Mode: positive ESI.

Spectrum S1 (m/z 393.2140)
86.0965 100 C5H12N+
70.0654 26 C4H8N+
120.0808 19 C8H10N+
136.0757 17 C8H10NO+
228.1342 15 C10H18N3O3+
129.1021 11 C6H13N2O+
84.0809 11 C5H10N+
72.0810 11 C4H10N+
183.1127 8 C9H15N2O2+
280.1290 8 C13H18N3O4+
246.0760 8 C13H12NO4+
235.1441 7 C13H19N2O2+
263.1028 7 C13H15N2O4+
200.0705 6 C12H10NO2+
166.0863 6 C9H12NO2+
211.1076 5 C10H15N2O3+
110.0713 5 C5H8N3+
137.0458 5 C5H5N4O+
Result: Tentatively Asn-Leu-Phe, CC(C)CC(NC(=O)C(N)CC(N)=O)C(=O)NC(Cc1ccccc1)C(=O)O or a related isomer (C19H28N4O5, [M+H]+). tR 2.8 min.

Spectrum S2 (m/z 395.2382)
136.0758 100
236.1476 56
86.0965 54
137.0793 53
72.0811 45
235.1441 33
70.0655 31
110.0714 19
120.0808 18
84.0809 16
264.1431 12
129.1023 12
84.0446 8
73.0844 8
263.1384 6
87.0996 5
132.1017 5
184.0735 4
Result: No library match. Formula: undetermined. Fragments with one fitting formula: 136.0758 C8H10NO+, 129.1023 C6H13N2O+, 120.0808 C8H10N+, 110.0714 C5H8N3+, 86.0965 C5H12N+, 84.0809 C5H10N+, 84.0446 C4H6NO+, 72.0811 C4H10N+, 70.0655 C4H8N+. Possible markers: 136.0758 (tyrosine immonium), 120.0808 (phenylalanine immonium), 110.0714 (histidine immonium). tR 2.8 min.

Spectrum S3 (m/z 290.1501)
202.0862 100 C12H12NO2+ (C3H8N2O lost)
219.1129 43 C12H15N2O2+ (C3H5NO lost)
160.0757 26 C10H10NO+
132.0808 9 C9H10N+
99.0553 8 C4H7N2O+
187.0865 7 C11H11N2O+
290.1486 6 C15H20N3O3+ (precursor)
159.0917 6 C10H11N2+
230.1289 5 C13H16N3O+ (C2H4O2 lost)
70.0654 3
Result: [M+H]+ of C15H19N3O3; probably COC(=O)C(Cc1c[nH]c2ccccc12)NC(=O)C(C)N or a near isomer. tR 2.8 min.
Structure candidates for C15H19N3O3 [M+H]+, most likely first: COC(=O)C(Cc1c[nH]c2ccccc12)NC(=O)C(C)N (77%) | something else (23%)

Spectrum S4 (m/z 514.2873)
302.1345 100 C12H20N3O6+
195.0762 82 C9H11N2O3+
284.1239 74 C12H18N3O5+
86.0965 57 C5H12N+
213.0868 54 C9H13N2O4+
70.0654 51 C4H8N+
72.0811 23 C4H10N+
256.1292 23 C11H18N3O4+
110.0713 21 C5H8N3+
415.2189 18 C18H31N4O7+ (C5H9NO lost)
84.0808 17 C5H10N+
118.0862 17 C5H12NO2+
266.1135 14 C12H16N3O4+
60.0448 13 C2H6NO+
120.0807 10 C8H10N+
129.1022 10 C6H13N2O+
131.0812 9 C5H11N2O2+
231.0978 9 C9H15N2O5+
Result: Best ion formula, uncertain: C23H40N5O8+. tR 2.8 min.

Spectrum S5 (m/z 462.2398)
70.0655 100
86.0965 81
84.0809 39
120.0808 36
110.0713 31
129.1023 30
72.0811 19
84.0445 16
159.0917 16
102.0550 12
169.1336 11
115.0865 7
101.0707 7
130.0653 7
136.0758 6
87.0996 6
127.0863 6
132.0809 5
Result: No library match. Formula: undetermined. Fragments with one fitting formula: 169.1336 C9H17N2O+, 159.0917 C10H11N2+, 136.0758 C8H10NO+, 132.0809 C9H10N+, 130.0653 C9H8N+, 129.1023 C6H13N2O+, 120.0808 C8H10N+, 115.0865 C5H11N2O+, 110.0713 C5H8N3+, 102.0550 C4H8NO2+, 101.0707 C4H9N2O+, 86.0965 C5H12N+, 84.0809 C5H10N+, 84.0445 C4H6NO+, 72.0811 C4H10N+, 70.0655 C4H8N+. Possible markers: 159.0917 (tryptophan immonium), 120.0808 (phenylalanine immonium), 110.0713 (histidine immonium). tR 2.9 min.

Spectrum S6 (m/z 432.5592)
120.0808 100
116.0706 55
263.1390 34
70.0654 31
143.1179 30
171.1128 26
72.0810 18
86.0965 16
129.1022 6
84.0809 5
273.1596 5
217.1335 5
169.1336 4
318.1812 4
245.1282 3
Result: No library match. Formula: undetermined. Fragments with one fitting formula: 171.1128 C8H15N2O2+, 143.1179 C7H15N2O+, 129.1022 C6H13N2O+, 120.0808 C8H10N+, 116.0706 C5H10NO2+, 86.0965 C5H12N+, 84.0809 C5H10N+, 72.0810 C4H10N+, 70.0654 C4H8N+. Possible markers: 120.0808 (phenylalanine immonium), 86.0965 (leucine or isoleucine immonium), 70.0654 (proline immonium). tR 2.9 min.

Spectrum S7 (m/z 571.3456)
70.0654 100 C4H8N+
155.0814 99 C7H11N2O2+
86.0965 75 C5H12N+
127.0866 48 C6H11N2O+
169.1335 41 C9H17N2O+
254.1498 41 C12H20N3O3+
72.0810 37 C4H10N+
187.1440 29 C9H19N2O2+
357.2131 28 C16H29N4O5+
197.1283 24 C10H17N2O2+
226.1552 21 C11H20N3O2+
84.0807 18 C5H10N+
300.1907 17
157.1335 15 C8H17N2O+
129.1023 14 C6H13N2O+
120.0806 10 C8H10N+
110.0713 9 C5H8N3+
118.0864 9 C5H12NO2+
Result: Best ion formula, uncertain: C26H47N6O8+. tR 2.9 min.

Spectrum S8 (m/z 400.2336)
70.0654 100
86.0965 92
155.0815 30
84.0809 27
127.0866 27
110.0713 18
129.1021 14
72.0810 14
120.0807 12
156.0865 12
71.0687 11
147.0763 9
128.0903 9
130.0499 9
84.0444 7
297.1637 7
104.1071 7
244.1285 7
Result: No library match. Formula: undetermined. Fragments with one fitting formula: 155.0815 C7H11N2O2+, 147.0763 C5H11N2O3+, 130.0499 C5H8NO3+, 129.1021 C6H13N2O+, 127.0866 C6H11N2O+, 120.0807 C8H10N+, 110.0713 C5H8N3+, 104.1071 C5H14NO+, 86.0965 C5H12N+, 84.0809 C5H10N+, 84.0444 C4H6NO+, 72.0810 C4H10N+, 70.0654 C4H8N+. Possible markers: 110.0713 (histidine immonium), 84.0809 (lysine or pipecolate immonium), 70.0654 (proline immonium). tR 2.9 min.

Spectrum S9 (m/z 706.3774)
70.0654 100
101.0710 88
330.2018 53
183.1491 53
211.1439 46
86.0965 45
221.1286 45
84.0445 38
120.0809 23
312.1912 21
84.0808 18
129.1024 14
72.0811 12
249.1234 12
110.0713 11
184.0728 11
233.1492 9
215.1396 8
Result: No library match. Formula: undetermined. Fragments with one fitting formula: 129.1024 C6H13N2O+, 120.0809 C8H10N+, 110.0713 C5H8N3+, 101.0710 C4H9N2O+, 86.0965 C5H12N+, 84.0808 C5H10N+, 84.0445 C4H6NO+, 72.0811 C4H10N+, 70.0654 C4H8N+. Possible markers: 120.0809 (phenylalanine immonium), 84.0808 (lysine or pipecolate immonium), 84.0445 (glutamate or glutamine fragment). tR 2.9 min.

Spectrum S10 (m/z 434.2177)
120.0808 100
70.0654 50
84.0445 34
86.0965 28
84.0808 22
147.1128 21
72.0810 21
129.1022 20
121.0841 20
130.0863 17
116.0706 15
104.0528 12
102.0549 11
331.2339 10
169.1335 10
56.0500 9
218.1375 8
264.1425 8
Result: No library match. Formula: undetermined. Fragments with one fitting formula: 169.1335 C9H17N2O+, 147.1128 C6H15N2O2+, 130.0863 C6H12NO2+, 129.1022 C6H13N2O+, 120.0808 C8H10N+, 116.0706 C5H10NO2+, 102.0549 C4H8NO2+, 86.0965 C5H12N+, 84.0808 C5H10N+, 84.0445 C4H6NO+, 72.0810 C4H10N+, 70.0654 C4H8N+, 56.0500 C3H6N+. Possible markers: 120.0808 (phenylalanine immonium), 84.0808 (lysine or pipecolate immonium), 84.0445 (glutamate or glutamine fragment). tR 2.9 min.

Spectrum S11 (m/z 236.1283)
236.1281 100 C13H18NO3+ (precursor)
204.1382 39
180.0655 19 C9H10NO3+ (C4H8 lost)
138.0549 15 C7H8NO2+ (C6H10O lost)
135.0678 4 C8H9NO+•
147.0677 4 C9H9NO+•
190.1226 4 C12H16NO+ (CH2O2 lost)
136.0756 4 C8H10NO+
176.1433 3
70.0654 3 C4H8N+
107.0729 3
134.0599 3 C8H8NO+
148.0756 2 C9H10NO+ (C4H8O2 lost)
110.0270 2
84.0809 2
158.0963 1
118.0651 1
96.0443 1
Result: Composition C13H18NO3+; not identified further. tR 2.9 min.

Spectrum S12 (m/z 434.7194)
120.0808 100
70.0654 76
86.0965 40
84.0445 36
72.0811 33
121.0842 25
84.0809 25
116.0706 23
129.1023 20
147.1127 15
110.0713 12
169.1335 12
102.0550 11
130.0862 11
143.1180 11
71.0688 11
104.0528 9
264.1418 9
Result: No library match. Formula: undetermined. Fragments with one fitting formula: 169.1335 C9H17N2O+, 147.1127 C6H15N2O2+, 143.1180 C7H15N2O+, 130.0862 C6H12NO2+, 129.1023 C6H13N2O+, 120.0808 C8H10N+, 116.0706 C5H10NO2+, 110.0713 C5H8N3+, 102.0550 C4H8NO2+, 86.0965 C5H12N+, 84.0809 C5H10N+, 84.0445 C4H6NO+, 72.0811 C4H10N+, 70.0654 C4H8N+. Possible markers: 120.0808 (phenylalanine immonium), 84.0809 (lysine or pipecolate immonium), 84.0445 (glutamate or glutamine fragment). tR 2.9 min.

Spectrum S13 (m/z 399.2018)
70.0654 100 C4H8N+
86.0965 59 C5H12N+
213.1233 42 C10H17N2O3+
155.0815 31 C7H11N2O2+
159.0917 28 C10H11N2+
127.0866 28 C6H11N2O+
130.0652 24 C9H8N+
229.1548 24 C11H21N2O3+
116.0705 21 C5H10NO2+
120.0808 16 C8H10N+
170.0601 16 C11H8NO+
136.0757 14 C8H10NO+
84.0808 14 C5H10N+
72.0811 13 C4H10N+
110.0712 11 C5H8N3+
284.1396 10 C16H18N3O2+
239.1176 10 C15H15N2O+
129.1021 9 C6H13N2O+
Result: Tentatively NC(Cc1c[nH]c2ccccc12)C(=O)N1CCCC1C(=O)N1CCCC1C(=O)O or a related isomer (C21H26N4O4, [M+H]+). A better scan would help confirm this. tR 2.9 min.
Structure candidates for C21H26N4O4 [M+H]+, most likely first: NC(Cc1c[nH]c2ccccc12)C(=O)N1CCCC1C(=O)N1CCCC1C(=O)O (61%) | something else (39%)

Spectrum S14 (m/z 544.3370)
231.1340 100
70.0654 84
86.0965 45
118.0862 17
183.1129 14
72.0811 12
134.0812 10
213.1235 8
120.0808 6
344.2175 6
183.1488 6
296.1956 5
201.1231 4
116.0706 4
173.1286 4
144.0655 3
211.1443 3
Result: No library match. Tentative formulas, best first: C30H46N3O6+ (100% of fragment height). Fragments with one fitting formula: 134.0812 C5H12NO3+, 120.0808 C8H10N+, 118.0862 C5H12NO2+, 86.0965 C5H12N+, 72.0811 C4H10N+, 70.0654 C4H8N+. Possible markers: 86.0965 (leucine or isoleucine immonium), 70.0654 (proline immonium). tR 3.0 min.

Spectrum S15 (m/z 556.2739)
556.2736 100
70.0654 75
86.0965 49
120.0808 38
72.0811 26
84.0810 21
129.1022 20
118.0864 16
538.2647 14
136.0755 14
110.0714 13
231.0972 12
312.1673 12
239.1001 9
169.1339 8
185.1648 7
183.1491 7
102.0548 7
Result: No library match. Formula: undetermined. Precursor loses H2O to 538.2647. Fragments with one fitting formula: 169.1339 C9H17N2O+, 136.0755 C8H10NO+, 129.1022 C6H13N2O+, 120.0808 C8H10N+, 118.0864 C5H12NO2+, 110.0714 C5H8N3+, 102.0548 C4H8NO2+, 86.0965 C5H12N+, 84.0810 C5H10N+, 72.0811 C4H10N+, 70.0654 C4H8N+. Possible markers: 136.0755 (tyrosine immonium), 120.0808 (phenylalanine immonium), 110.0714 (histidine immonium). tR 3.0 min.

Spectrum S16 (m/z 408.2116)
86.0965 100 C5H12N+
120.0808 79 C8H10N+
166.0863 60 C9H12NO2+
215.1391 51 C10H19N2O3+
197.1283 29 C10H17N2O2+
136.0757 18 C8H10NO+
84.0445 16 C4H6NO+
70.0654 16 C4H8N+
102.0550 14 C4H8NO2+
132.1018 14 C6H14NO2+
231.1126 10 C13H15N2O2+
243.1339 9 C11H19N2O4+
84.0809 9 C5H10N+
129.1021 8 C6H13N2O+
408.2077 8
249.1235 8 C13H17N2O3+
129.0657 8 C5H9N2O2+
249.1602 7 C14H21N2O2+
Result: Tentatively Glu-Ile-Phe, CCC(C)C(NC(=O)C(N)CCC(=O)O)C(=O)NC(Cc1ccccc1)C(=O)O or a related isomer (C20H29N3O6, [M+H]+). tR 3.0 min.
Structure candidates for C20H29N3O6 [M+H]+, most likely first: Glu-Leu-Phe, CC(C)CC(NC(=O)C(N)CCC(=O)O)C(=O)NC(Cc1ccccc1)C(=O)O (30%) | Glu-Ile-Phe, CCC(C)C(NC(=O)C(N)CCC(=O)O)C(=O)NC(Cc1ccccc1)C(=O)O (28%) | something else (42%)

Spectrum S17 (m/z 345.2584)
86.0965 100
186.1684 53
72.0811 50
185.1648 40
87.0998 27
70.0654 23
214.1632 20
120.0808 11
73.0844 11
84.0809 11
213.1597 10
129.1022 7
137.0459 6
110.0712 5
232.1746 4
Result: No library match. Formula: undetermined. Fragments with one fitting formula: 137.0459 C5H5N4O+, 129.1022 C6H13N2O+, 120.0808 C8H10N+, 86.0965 C5H12N+, 84.0809 C5H10N+, 72.0811 C4H10N+, 70.0654 C4H8N+. Possible markers: 70.0654 (proline immonium). tR 3.0 min.

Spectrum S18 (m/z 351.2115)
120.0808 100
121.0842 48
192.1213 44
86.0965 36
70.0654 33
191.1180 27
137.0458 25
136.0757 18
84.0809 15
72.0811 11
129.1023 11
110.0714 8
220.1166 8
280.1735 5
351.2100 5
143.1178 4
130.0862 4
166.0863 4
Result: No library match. Formula: undetermined. Fragments with one fitting formula: 137.0458 C5H5N4O+, 136.0757 C8H10NO+, 129.1023 C6H13N2O+, 120.0808 C8H10N+, 110.0714 C5H8N3+, 86.0965 C5H12N+, 84.0809 C5H10N+, 72.0811 C4H10N+, 70.0654 C4H8N+. Possible markers: 136.0757 (tyrosine immonium), 120.0808 (phenylalanine immonium), 84.0809 (lysine or pipecolate immonium). tR 3.0 min.

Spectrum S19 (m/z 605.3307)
101.0710 100 C4H9N2O+
70.0654 57 C4H8N+
221.1285 54 C12H17N2O2+
229.1548 52 C11H21N2O3+
84.0445 37 C4H6NO+
86.0965 24 C5H12N+
120.0807 23 C8H10N+
249.1233 14 C13H17N2O3+
132.1018 12 C6H14NO2+
339.2019 10
159.0917 8 C10H11N2+
377.1823 7 C18H25N4O5+
84.0808 7 C5H10N+
209.0919 6 C10H13N2O3+
129.1021 6 C6H13N2O+
72.0811 5 C4H10N+
181.0968 5 C9H13N2O2+
110.0715 4 C5H8N3+
Result: Best ion formula, uncertain: C29H45N6O8+. tR 3.0 min.
Structure candidates for C29H44N6O8 [M+H]+, most likely first: CCC(C)C(NC(=O)C1CCCN1C(=O)C(CCC(N)=O)NC(=O)C(Cc1ccccc1)NC(=O)C(N)C(C)O)C(=O)O (in silico) (11%) | something else (89%)

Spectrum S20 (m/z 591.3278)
70.0654 100 C4H8N+
217.1337 66 C13H17N2O+
84.0809 52 C5H10N+
245.1284 50 C14H17N2O2+
120.0807 40 C8H10N+
86.0965 20 C5H12N+
129.1022 19 C6H13N2O+
392.1972 17 C23H26N3O3+
304.1660 10 C16H22N3O3+
231.1493 8 C14H19N2O+
147.0762 8 C5H11N2O3+
330.1807 7 C18H24N3O3+
72.0811 7 C4H10N+
391.1974 7 C19H27N4O5+
329.1951 5
286.1552 5 C16H20N3O2+
84.0446 4 C4H6NO+
136.0757 4 C8H10NO+
Result: Likely formula C32H42N6O5 ([M+H]+, ion C32H43N6O5+). Likely class: Carboxylic acids and derivatives. tR 3.0 min.

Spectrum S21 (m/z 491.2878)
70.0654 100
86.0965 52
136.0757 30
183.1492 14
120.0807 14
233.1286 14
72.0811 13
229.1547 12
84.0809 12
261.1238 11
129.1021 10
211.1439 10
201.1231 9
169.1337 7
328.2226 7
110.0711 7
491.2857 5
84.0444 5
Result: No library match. Tentative formulas, best first: C23H44N2O7P+ (93% of fragment height). Fragments with one fitting formula: 169.1337 C9H17N2O+, 136.0757 C8H10NO+, 129.1021 C6H13N2O+, 120.0807 C8H10N+, 110.0711 C5H8N3+, 86.0965 C5H12N+, 84.0809 C5H10N+, 84.0444 C4H6NO+, 72.0811 C4H10N+, 70.0654 C4H8N+. Possible markers: 136.0757 (tyrosine immonium), 70.0654 (proline immonium). tR 3.0 min.

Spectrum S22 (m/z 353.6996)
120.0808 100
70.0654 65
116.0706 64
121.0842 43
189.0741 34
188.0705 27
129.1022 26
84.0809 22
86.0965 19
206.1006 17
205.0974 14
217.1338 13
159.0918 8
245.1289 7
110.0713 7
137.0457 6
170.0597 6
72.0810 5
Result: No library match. Formula: undetermined. Fragments with one fitting formula: 137.0457 C5H5N4O+, 129.1022 C6H13N2O+, 120.0808 C8H10N+, 116.0706 C5H10NO2+, 110.0713 C5H8N3+, 86.0965 C5H12N+, 84.0809 C5H10N+, 72.0810 C4H10N+, 70.0654 C4H8N+. Possible markers: 120.0808 (phenylalanine immonium), 84.0809 (lysine or pipecolate immonium), 70.0654 (proline immonium). tR 3.1 min.

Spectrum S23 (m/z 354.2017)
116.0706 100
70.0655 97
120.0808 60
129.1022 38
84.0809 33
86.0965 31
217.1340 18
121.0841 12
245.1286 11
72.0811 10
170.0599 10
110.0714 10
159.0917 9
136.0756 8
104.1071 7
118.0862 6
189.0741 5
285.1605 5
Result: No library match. Tentative formulas, best first: C17H28N3O5+ (98% of fragment height). Fragments with one fitting formula: 159.0917 C10H11N2+, 136.0756 C8H10NO+, 129.1022 C6H13N2O+, 120.0808 C8H10N+, 118.0862 C5H12NO2+, 116.0706 C5H10NO2+, 110.0714 C5H8N3+, 104.1071 C5H14NO+, 86.0965 C5H12N+, 84.0809 C5H10N+, 72.0811 C4H10N+, 70.0655 C4H8N+. Possible markers: 120.0808 (phenylalanine immonium), 84.0809 (lysine or pipecolate immonium), 70.0655 (proline immonium). tR 3.1 min.

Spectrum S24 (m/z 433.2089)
86.0965 100 C5H12N+
70.0654 80 C4H8N+
188.0706 75 C11H10NO2+
205.0972 43 C11H13N2O2+
120.0808 37 C8H10N+
263.1393 27 C14H19N2O3+
155.0815 17 C7H11N2O2+
159.0918 17 C10H11N2+
201.1233 16 C9H17N2O3+
229.1547 15 C11H21N2O3+
320.1239 14 C15H18N3O5+
116.0706 14 C5H10NO2+
127.0866 13 C6H11N2O+
84.0809 13 C5H10N+
183.1129 13 C9H15N2O2+
72.0811 12 C4H10N+
129.1021 10 C6H13N2O+
200.1393 10 C9H18N3O2+
Result: Tentatively CCC(C)C(N)C(=O)NC(CC(=O)O)C(=O)NC(Cc1c[nH]c2ccccc12)C(=O)O or a related isomer (C21H28N4O6, [M+H]+). tR 3.1 min.
Structure candidates for C21H28N4O6 [M+H]+, most likely first: CCC(C)C(N)C(=O)NC(CC(=O)O)C(=O)NC(Cc1c[nH]c2ccccc12)C(=O)O (58%) | something else (42%)

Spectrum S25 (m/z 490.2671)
70.0654 100 C4H8N+
86.0965 88 C5H12N+
120.0808 56 C8H10N+
84.0809 20 C5H10N+
159.0916 18 C10H11N2+
72.0810 17 C4H10N+
129.1021 16 C6H13N2O+
212.1025 13 C9H14N3O3+
110.0713 12 C5H8N3+
308.1597 11 C15H22N3O4+
183.1490 11 C10H19N2O+
262.1178 10 C13H16N3O3+
263.1389 10 C14H19N2O3+
325.1880 10 C15H25N4O4+
143.1176 9 C7H15N2O+
184.0733 9
84.0444 8 C4H6NO+
188.0701 8 C11H10NO2+
Result: Best ion formula, uncertain: C24H36N5O6+. A better scan would help confirm this. tR 3.1 min.
Structure candidates for C24H35N5O6 [M+H]+, most likely first: CCC(C)C(NC(=O)C(N)CC(N)=O)C(=O)N1CCCC1C(=O)NC(Cc1ccccc1)C(=O)O (in silico) (11%) | something else (89%)

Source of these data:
Source given for the study: environmental samples
Mass spectrometer: Q Exactive
Study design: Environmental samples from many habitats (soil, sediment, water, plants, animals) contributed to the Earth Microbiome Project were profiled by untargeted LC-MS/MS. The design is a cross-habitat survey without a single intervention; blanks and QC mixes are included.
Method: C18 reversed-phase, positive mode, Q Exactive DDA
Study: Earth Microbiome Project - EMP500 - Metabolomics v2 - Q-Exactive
